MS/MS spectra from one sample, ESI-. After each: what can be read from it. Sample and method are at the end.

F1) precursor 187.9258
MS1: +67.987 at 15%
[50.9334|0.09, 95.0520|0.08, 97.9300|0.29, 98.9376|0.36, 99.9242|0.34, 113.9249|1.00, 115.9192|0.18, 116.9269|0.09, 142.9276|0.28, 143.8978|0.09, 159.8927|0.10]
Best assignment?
Likely inorganic or metal-containing ion. (p = 0.80). It comes off at 5.2 min. Energy setting: 21.5.

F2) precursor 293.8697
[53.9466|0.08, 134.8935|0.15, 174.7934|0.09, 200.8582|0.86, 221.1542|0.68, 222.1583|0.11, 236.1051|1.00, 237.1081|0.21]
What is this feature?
Likely inorganic or metal-containing ion. (p = 0.80) The spectrum may be mixed. It comes off at 5.2 min. Energy setting: 21.5.

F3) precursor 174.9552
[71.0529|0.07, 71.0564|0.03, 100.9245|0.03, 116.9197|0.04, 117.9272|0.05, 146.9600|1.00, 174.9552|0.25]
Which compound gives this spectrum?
Likely inorganic or metal-containing ion. (p = 0.80). It comes off at 5.2 min. Energy setting: 21.5.

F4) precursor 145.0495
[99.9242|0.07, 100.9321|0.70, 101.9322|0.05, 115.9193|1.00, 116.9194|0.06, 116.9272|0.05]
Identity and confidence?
Likely inorganic or metal-containing ion. (p = 0.80) The spectrum may be mixed. It comes off at 5.3 min. Energy setting: 21.5.

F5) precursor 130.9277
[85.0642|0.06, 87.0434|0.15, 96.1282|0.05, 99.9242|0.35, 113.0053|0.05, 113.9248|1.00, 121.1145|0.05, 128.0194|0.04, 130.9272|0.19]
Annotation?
Likely inorganic or metal-containing ion. (p = 0.80). It comes off at 5.2 min. Energy setting: 21.5.

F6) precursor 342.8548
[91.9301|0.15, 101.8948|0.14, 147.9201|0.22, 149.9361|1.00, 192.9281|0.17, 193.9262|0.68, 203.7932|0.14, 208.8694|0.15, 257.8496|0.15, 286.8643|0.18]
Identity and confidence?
Likely inorganic or metal-containing ion. (p = 0.80). It comes off at 5.3 min. Energy setting: 21.5.

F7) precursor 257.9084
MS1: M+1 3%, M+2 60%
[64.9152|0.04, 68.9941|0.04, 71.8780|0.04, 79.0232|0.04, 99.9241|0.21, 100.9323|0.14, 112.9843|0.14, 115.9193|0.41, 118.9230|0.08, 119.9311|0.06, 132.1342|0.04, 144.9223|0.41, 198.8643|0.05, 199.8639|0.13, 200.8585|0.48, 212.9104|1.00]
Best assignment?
Likely inorganic or metal-containing ion. (p = 0.80). It comes off at 5.3 min. Energy setting: 21.5.

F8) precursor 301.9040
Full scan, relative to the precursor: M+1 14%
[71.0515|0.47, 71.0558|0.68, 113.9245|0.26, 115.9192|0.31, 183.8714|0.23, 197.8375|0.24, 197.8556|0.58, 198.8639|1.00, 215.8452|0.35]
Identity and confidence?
Likely inorganic or metal-containing ion. (p = 0.80). It comes off at 5.3 min. Energy setting: 21.5.

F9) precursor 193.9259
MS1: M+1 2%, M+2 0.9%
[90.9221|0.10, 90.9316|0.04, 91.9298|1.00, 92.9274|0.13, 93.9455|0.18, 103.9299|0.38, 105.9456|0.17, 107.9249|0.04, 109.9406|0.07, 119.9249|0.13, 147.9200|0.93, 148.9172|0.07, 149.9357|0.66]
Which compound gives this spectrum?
Likely inorganic or metal-containing ion. (p = 0.80). It comes off at 5.2 min. Energy setting: 21.5.

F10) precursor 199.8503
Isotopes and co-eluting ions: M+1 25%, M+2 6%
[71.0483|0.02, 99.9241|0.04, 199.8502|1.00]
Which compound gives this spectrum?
Likely inorganic or metal-containing ion. This scan alone may not settle the call. (p = 0.78). It comes off at 5.2 min. Energy setting: 21.5.

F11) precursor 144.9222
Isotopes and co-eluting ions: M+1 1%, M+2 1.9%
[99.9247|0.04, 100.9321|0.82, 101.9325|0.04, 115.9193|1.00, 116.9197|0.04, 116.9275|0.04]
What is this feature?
Likely inorganic or metal-containing ion. (p = 0.80). It comes off at 5.3 min. Energy setting: 21.5.

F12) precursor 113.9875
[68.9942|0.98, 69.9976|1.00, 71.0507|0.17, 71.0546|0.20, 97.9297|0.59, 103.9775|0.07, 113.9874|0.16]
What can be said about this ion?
Neutral losses: CO2 to 69.9976. The spectrum may be mixed. It comes off at 5.3 min. Energy setting: 21.5.

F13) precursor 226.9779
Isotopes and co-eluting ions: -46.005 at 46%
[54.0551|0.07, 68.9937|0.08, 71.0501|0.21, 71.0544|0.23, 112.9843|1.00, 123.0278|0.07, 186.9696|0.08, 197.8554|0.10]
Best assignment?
Likely inorganic or metal-containing ion. This scan alone may not settle the call. (p = 0.78). It comes off at 5.3 min. Energy setting: 21.5.

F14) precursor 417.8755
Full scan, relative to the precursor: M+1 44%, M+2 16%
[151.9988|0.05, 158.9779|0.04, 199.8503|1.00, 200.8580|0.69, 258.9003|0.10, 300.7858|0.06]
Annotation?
Likely inorganic or metal-containing ion. (p = 0.80). It comes off at 5.3 min. Energy setting: 21.5.

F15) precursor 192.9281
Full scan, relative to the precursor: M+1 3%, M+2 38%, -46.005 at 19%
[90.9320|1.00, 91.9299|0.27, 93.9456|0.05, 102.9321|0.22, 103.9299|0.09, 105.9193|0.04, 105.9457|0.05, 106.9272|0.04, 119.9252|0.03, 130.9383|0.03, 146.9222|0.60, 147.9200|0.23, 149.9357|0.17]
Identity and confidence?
Likely inorganic or metal-containing ion. (p = 0.80). It comes off at 5.2 min. Energy setting: 21.5.

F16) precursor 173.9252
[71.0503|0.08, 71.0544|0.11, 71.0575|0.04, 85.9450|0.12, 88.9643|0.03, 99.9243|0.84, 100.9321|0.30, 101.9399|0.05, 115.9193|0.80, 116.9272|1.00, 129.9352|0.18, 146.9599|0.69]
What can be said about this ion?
Likely inorganic or metal-containing ion. (p = 0.80). It comes off at 5.2 min. Energy setting: 21.5.

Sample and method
Organism or sample type: Solanum lycopersicum
Mass spectrometer: Thermo Q Exactive Plus Orbitrap
Sample metadata: treatment: control (no waterlogging); strain: Moneymaker; method: C30 reversed phase, negative mode; extract: isopropanol/chloroform/methanol lipid extraction; material: roots; chromatography: Reversed phase; Thermo Accucore C30 (150 x 2.1mm,2.6um)
Data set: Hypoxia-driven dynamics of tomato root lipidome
